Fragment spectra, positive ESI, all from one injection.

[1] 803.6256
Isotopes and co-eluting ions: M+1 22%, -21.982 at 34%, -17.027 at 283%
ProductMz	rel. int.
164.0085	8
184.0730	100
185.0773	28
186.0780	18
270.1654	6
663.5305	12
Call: Tentatively the lipid PC 36:2 (C44H84NO8P, [M+NH4]+). Another ion of the same compound would help confirm this. Observed at 866 s. Energy setting: 30.
Fragment ions: 184.0730 = C5H15NO4P+; 663.5305 = C37H76O7P+

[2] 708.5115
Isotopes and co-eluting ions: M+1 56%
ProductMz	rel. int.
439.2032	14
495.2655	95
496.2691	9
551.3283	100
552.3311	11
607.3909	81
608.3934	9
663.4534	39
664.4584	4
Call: Precursor loses C2H7N to 663.4534. Observed at 867 s. Energy setting: 30.

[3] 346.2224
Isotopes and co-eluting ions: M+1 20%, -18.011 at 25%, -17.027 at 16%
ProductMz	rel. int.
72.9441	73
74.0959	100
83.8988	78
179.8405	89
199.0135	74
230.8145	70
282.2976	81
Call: Tentative composition C17H32NO6+. This scan alone may not settle the call. Much of the strong signal is not assigned to this ion. Observed at 867 s. Energy setting: 30.

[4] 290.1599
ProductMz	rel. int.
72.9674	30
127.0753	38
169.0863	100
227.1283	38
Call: Tentative composition C13H24NO6+. The spectrum may be mixed. Observed at 868 s. Energy setting: 30.
Fragment ions: 127.0753 = C7H11O2+; 169.0863 = C9H13O3+; 227.1283 = C12H19O4+ (CH5NO2 lost)
Ranked candidates for C13H23NO6 [M+H]+: diethyl 2-[(2S)-4-methyl-1-nitropentan-2-yl]propanedioate, CCOC(=O)C(C(=O)OCC)C(CC(C)C)C[N+](=O)[O-] 0.26; something else 0.74

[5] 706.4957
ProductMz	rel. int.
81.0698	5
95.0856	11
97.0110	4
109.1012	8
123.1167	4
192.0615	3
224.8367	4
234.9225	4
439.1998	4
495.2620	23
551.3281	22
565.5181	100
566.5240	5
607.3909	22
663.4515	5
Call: By mass alone: 109.1012 C8H13+, 95.0856 C7H11+. The spectrum may be mixed. Observed at 868 s. Energy setting: 30.

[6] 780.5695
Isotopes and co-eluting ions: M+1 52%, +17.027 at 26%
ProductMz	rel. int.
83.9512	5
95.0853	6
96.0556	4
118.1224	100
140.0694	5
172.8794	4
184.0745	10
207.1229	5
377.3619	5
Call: By mass alone: 118.1224 C6H16NO+, 95.0853 C7H11+. Observed at 868 s. Energy setting: 30.

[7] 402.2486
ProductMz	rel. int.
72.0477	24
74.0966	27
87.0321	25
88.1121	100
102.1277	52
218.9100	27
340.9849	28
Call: Ranked ion formulas (unconfirmed): C20H36NO7+, score 0.55. By mass alone: 102.1277 C6H16N+, 88.1121 C5H14N+, 74.0966 C4H12N+. The spectrum may be mixed. Observed at 868 s. Energy setting: 30.

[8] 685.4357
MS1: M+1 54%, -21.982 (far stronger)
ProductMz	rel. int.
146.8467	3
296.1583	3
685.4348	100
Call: The ion is C42H63NaO4P+. Another ion of the same compound would help confirm this. Observed at 868 s. Energy setting: 30.

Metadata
Organism or sample type: Caenorhabditis elegans
MS platform: Thermo Orbitrap ID-X Tribrid
Study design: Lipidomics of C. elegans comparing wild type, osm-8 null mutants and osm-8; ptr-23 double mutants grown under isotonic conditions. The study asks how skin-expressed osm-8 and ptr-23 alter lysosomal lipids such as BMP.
Sample metadata: genotype: osm-8(dr170) mutant; time: day 1 adult; method: positive mode lipidomics, C18; medium: NGM plates with OP50, 51 mM NaCl; material: whole worms (day 1 adults)
Study: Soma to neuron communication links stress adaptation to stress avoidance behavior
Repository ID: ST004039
